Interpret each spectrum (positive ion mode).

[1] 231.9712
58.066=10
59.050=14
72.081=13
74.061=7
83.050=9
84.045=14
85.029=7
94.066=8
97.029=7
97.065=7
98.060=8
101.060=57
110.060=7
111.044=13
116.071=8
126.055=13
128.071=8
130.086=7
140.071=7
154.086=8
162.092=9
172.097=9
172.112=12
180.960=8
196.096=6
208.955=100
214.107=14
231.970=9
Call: Reads as inorganic or metal-containing ion. This scan alone may not settle the call. Confidence 0.78. tR 48 s.

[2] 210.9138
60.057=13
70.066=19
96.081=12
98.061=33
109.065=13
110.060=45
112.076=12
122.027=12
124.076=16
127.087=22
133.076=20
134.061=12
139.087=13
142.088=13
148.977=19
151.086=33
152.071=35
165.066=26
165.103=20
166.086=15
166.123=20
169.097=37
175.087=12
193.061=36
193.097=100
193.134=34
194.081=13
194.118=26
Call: No formula scored well. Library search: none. tR 49 s.

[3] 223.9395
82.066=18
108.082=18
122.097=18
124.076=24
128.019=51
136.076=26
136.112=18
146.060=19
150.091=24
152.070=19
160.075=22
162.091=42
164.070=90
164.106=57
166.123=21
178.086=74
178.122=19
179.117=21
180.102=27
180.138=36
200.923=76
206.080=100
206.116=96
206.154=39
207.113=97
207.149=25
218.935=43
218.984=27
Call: No formula scored well. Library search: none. tR 49 s.

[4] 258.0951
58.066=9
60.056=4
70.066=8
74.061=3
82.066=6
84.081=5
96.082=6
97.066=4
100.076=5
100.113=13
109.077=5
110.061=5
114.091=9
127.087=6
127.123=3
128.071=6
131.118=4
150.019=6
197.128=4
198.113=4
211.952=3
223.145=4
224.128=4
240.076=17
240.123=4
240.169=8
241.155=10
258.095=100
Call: Likely formula C9H17NO6 ([M+Na]+, ion C9H17NNaO6+). Another ion of the same compound would help confirm this. Confidence 0.87. tR 49 s.
Peaks:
  58.066 C3H8N+
  70.066 C4H8N+
  74.061 C3H8NO+
  82.066 C5H8N+
  84.081 C5H10N+
  96.082 C6H10N+
  97.066 C6H9O+
  100.076 C5H10NO+
  100.113 C6H14N+
  110.061 C6H8NO+
  114.091 C6H12NO+
  128.071 C6H10NO2+
  258.095 C9H17NNaO6+ precursor

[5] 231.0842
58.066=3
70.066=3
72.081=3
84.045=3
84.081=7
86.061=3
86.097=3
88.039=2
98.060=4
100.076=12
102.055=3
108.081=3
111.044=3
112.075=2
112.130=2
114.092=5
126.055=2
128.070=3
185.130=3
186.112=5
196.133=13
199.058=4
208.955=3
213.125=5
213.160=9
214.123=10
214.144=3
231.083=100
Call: Losses from the precursor: CH4O to 199.058. Fragments with one fitting formula: 126.055 C6H8NO2+, 111.044 C6H7O2+, 108.081 C7H10N+, 100.076 C5H10NO+, 98.060 C5H8NO+, 88.039 C3H6NO2+, 86.061 C4H8NO+, 84.081 C5H10N+, 84.045 C4H6NO+, 72.081 C4H10N+, 70.066 C4H8N+, 58.066 C3H8N+. Often a marker: 84.081 (lysine or pipecolate immonium), 84.045 (glutamate or glutamine fragment), 70.066 (proline immonium); isomers are possible. No formula scored well. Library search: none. tR 49 s.

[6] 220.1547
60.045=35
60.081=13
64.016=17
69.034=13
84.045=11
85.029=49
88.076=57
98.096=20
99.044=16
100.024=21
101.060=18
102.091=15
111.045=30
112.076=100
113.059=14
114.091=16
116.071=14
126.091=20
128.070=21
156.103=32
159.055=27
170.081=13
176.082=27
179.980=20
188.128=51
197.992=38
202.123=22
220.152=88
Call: Likely formula C10H21NO4 ([M+H]+, ion C10H22NO4+). Confidence 0.77. tR 50 s.
Peaks:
  60.045 C2H6NO+
  60.081 C3H10N+
  69.034 C4H5O+
  84.045 C4H6NO+
  85.029 C4H5O2+
  88.076 C4H10NO+
  98.096 C6H12N+
  99.044 C5H7O2+
  101.060 C5H9O2+
  102.091 C5H12NO+
  111.045 C6H7O2+
  112.076 C6H10NO+
  113.059 C6H9O2+
  114.091 C6H12NO+
  116.071 C5H10NO2+
  126.091 C7H12NO+
  156.103 C8H14NO2+
  188.128 C9H18NO3+

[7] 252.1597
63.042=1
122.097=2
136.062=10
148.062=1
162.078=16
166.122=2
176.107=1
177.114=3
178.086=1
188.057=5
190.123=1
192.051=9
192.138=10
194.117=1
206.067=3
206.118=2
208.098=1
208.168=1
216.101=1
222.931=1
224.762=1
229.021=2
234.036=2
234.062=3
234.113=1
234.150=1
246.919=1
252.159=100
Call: Composition C14H22NO3+; not identified further. This scan alone may not settle the call. tR 51 s.

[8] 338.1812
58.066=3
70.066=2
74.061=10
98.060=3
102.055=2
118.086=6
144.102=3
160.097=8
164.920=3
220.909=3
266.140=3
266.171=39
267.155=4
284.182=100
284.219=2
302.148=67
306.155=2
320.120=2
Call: Tentative composition C14H28NO8+. tR 51 s.

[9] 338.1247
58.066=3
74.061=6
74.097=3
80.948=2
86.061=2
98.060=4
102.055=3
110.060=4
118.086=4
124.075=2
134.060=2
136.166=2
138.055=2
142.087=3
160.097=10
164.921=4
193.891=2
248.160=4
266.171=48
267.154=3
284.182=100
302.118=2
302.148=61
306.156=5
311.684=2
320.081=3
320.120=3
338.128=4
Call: Losses from the precursor: HCl to 302.148. Fragments with one fitting formula: 160.097 C7H14NO3+, 74.061 C3H8NO+. No formula scored well. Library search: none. tR 52 s.

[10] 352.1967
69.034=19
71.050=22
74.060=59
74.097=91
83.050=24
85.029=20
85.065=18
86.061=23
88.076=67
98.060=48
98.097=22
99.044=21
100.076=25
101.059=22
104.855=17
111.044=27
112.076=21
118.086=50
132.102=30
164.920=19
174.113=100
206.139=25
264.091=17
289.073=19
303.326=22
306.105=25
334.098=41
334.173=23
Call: Likely formula C15H29NO8 ([M+H]+, ion C15H30NO8+). Likely class: Organooxygen compounds. This scan alone may not settle the call. Confidence 0.91. tR 53 s.
Peaks:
  69.034 C4H5O+
  71.050 C4H7O+
  74.060 C3H8NO+
  74.097 C4H12N+
  83.050 C5H7O+
  85.029 C4H5O2+
  85.065 C5H9O+
  86.061 C4H8NO+
  88.076 C4H10NO+
  98.060 C5H8NO+
  98.097 C6H12N+
  99.044 C5H7O2+
  100.076 C5H10NO+
  101.059 C5H9O2+
  111.044 C6H7O2+
  112.076 C6H10NO+
  118.086 C5H12NO2+
  132.102 C6H14NO2+
  174.113 C8H16NO3+
  206.139 C9H20NO4+

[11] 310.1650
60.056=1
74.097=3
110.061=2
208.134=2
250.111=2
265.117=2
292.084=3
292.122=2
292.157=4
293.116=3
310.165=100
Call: Tentative composition C16H24NO5+. This scan alone may not settle the call. tR 53 s.

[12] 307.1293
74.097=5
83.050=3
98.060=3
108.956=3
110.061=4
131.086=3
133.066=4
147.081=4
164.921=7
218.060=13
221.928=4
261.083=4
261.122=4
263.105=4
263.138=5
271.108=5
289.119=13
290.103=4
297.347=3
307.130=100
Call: Tentative composition C15H19N2O5+. Confidence 0.55. tR 55 s.
Peaks:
  74.097 C4H12N+
  83.050 C5H7O+
  98.060 C5H8NO+
  110.061 C6H8NO+
  131.086 C10H11+
  133.066 C9H9O+
  147.081 C10H11O+
  218.060 C15H8NO+
  271.108 C15H15N2O3+
  289.119 C15H17N2O4+
  290.103 C15H16NO5+
  307.130 C15H19N2O5+ precursor

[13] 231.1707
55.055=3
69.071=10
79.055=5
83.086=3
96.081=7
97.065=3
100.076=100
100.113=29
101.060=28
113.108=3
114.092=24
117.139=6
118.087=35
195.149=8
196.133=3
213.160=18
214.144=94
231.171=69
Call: Tentatively 5-(6-aminohexanoylamino)pentanoic acid, NCCCCCC(=O)NCCCCC(=O)O or a related isomer (C11H22N2O3, [M+H]+). Confidence 0.51. tR 55 s.
Possible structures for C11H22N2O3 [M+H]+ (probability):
  5-(6-aminohexanoylamino)pentanoic acid, NCCCCCC(=O)NCCCCC(=O)O: 0.38
  something else: 0.62
Peaks:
  69.071 C5H9+
  79.055 C6H7+
  96.081 C6H10N+
  100.076 C5H10NO+
  100.113 C6H14N+
  101.060 C5H9O2+
  114.092 C6H12NO+
  117.139 C6H17N2+
  118.087 C5H12NO2+
  195.149 C11H19N2O+
  213.160 C11H21N2O2+
  214.144 C11H20NO3+
  231.171 C11H23N2O3+ precursor

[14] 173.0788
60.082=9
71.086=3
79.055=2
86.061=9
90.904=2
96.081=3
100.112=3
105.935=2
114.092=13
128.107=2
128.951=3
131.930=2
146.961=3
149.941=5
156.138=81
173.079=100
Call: Reads as inorganic or metal-containing ion. This scan alone may not settle the call. Confidence 0.78. tR 55 s.

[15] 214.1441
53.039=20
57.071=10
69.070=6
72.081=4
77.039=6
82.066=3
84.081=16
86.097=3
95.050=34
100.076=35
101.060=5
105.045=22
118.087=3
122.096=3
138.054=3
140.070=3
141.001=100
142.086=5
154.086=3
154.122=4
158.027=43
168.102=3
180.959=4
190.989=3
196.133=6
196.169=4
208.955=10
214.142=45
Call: Likely formula C11H19NO3 ([M+H]+, ion C11H20NO3+). tR 55 s.

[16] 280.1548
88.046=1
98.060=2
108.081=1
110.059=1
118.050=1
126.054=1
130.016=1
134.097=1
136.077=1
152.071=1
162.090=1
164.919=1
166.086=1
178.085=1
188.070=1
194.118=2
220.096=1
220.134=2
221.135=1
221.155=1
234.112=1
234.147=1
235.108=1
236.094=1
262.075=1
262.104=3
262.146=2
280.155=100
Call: Tentative composition C15H22NO4+. tR 55 s.

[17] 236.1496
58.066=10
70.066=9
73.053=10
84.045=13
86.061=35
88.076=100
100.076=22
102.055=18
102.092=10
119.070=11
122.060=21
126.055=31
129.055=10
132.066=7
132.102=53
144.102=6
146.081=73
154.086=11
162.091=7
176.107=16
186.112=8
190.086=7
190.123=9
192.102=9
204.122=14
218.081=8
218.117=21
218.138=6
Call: Tentative composition C10H22NO5+. Confidence 0.56. tR 55 s.
Peaks:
  58.066 C3H8N+
  70.066 C4H8N+
  84.045 C4H6NO+
  86.061 C4H8NO+
  88.076 C4H10NO+
  100.076 C5H10NO+
  102.055 C4H8NO2+
  102.092 C5H12NO+
  119.070 C5H11O3+
  122.060 C7H8NO+
  126.055 C6H8NO2+
  129.055 C6H9O3+
  132.066 C5H10NO3+
  132.102 C6H14NO2+
  144.102 C7H14NO2+
  146.081 C6H12NO3+
  154.086 C8H12NO2+
  186.112 C9H16NO3+

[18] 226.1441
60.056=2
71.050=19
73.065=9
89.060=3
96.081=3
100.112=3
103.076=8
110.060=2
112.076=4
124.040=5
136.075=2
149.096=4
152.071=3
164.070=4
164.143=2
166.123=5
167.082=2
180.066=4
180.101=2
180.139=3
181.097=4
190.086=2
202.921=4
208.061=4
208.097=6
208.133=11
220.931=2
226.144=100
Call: Likely formula C12H19NO3 ([M+H]+, ion C12H20NO3+). Confidence 0.75. tR 56 s.
Peaks:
  71.050 C4H7O+
  73.065 C4H9O+
  96.081 C6H10N+
  100.112 C6H14N+
  103.076 C5H11O2+
  110.060 C6H8NO+
  112.076 C6H10NO+
  124.040 C6H6NO2+
  136.075 C8H10NO+
  149.096 C10H13O+
  152.071 C8H10NO2+
  164.070 C9H10NO2+
  166.123 C10H16NO+
  180.139 C11H18NO+
  226.144 C12H20NO3+ precursor

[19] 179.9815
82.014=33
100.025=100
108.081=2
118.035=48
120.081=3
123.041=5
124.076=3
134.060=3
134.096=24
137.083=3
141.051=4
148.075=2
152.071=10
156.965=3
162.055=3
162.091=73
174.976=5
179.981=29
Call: Losses from the precursor: SO3 to 100.025. No formula scored well. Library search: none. tR 56 s.

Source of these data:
Source given for the study: environmental samples
MS platform: Q Exactive HF
Preparation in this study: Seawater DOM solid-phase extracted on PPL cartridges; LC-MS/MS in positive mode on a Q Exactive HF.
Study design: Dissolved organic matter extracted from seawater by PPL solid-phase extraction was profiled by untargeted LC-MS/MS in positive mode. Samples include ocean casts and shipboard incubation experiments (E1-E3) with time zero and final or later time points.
Extract: PPL solid-phase extraction
Setting: incubation experiment E1
Material: seawater dissolved organic matter
Method: LC-MS/MS positive mode, Q Exactive HF
Project: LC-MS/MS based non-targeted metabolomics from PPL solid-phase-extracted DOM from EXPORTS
